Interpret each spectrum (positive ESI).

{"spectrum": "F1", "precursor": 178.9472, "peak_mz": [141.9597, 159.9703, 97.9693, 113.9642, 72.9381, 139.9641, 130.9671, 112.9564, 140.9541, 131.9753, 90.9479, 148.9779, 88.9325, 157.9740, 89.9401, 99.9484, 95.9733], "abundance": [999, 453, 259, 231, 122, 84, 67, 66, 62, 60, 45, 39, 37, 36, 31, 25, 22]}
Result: Reads as inorganic or metal-containing ion. (p = 0.80). Eluted at 1200 s.

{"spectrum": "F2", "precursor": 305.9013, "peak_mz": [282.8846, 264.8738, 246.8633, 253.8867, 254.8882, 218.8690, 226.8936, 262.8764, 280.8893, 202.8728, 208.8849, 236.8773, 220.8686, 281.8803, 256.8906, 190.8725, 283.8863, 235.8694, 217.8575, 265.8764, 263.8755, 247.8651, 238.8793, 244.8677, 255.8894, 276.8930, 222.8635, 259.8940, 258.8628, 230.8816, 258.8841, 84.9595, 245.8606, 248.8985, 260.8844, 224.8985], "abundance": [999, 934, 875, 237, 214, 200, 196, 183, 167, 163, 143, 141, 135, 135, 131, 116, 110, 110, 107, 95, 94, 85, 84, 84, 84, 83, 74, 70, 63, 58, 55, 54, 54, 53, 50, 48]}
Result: Reads as inorganic or metal-containing ion. (p = 0.80). Eluted at 1198 s.

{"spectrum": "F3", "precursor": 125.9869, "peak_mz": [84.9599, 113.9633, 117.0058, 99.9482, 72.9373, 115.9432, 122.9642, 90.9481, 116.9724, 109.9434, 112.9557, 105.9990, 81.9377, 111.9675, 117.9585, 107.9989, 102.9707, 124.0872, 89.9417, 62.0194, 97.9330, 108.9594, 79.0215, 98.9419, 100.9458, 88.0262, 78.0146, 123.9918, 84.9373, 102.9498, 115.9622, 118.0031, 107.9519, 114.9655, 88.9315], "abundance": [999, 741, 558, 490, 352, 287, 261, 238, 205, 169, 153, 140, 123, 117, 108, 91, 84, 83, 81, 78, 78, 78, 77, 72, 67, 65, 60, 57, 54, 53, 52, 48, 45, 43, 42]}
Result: Reads as inorganic or metal-containing ion. (p = 0.80). Eluted at 1198 s.

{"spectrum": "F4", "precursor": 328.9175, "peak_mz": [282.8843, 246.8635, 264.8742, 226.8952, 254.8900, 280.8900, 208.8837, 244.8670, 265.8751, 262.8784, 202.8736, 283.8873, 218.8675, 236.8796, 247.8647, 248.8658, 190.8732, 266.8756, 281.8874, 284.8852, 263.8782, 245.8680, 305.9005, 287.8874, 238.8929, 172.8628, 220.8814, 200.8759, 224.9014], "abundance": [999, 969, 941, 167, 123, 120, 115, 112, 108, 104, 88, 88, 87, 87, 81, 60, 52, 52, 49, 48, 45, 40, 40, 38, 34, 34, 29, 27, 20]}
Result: Reads as inorganic or metal-containing ion. (p = 0.80). Eluted at 1199 s.

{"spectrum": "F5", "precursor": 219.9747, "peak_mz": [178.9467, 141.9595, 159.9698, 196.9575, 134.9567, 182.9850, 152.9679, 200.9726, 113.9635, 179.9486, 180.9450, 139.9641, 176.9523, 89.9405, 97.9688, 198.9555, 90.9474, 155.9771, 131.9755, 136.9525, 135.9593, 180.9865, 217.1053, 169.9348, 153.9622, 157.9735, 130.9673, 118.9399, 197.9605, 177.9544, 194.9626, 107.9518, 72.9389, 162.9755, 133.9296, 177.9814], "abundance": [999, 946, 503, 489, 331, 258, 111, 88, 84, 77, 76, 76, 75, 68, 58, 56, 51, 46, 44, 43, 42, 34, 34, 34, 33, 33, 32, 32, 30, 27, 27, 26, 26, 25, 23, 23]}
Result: Reads as inorganic or metal-containing ion. (p = 0.80). Eluted at 1201 s.

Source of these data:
Acquired on: Maxis II HD Bruker q-TOF
Sample: method: filtering window 8 Da; material: NIH natural products library plate 15
Data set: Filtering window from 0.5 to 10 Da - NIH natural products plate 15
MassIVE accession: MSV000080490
